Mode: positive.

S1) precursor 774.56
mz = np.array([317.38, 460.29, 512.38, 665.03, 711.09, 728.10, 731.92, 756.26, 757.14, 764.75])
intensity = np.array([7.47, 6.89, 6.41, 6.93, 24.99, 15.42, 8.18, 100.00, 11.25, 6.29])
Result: Best ion formula, uncertain: C42H81NO9P+. It comes off at 873 s.

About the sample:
Species: Homo sapiens
Preparation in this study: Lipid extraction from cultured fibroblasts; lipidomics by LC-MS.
Sample: treatment: mock infection; material: fibroblast cells
Title: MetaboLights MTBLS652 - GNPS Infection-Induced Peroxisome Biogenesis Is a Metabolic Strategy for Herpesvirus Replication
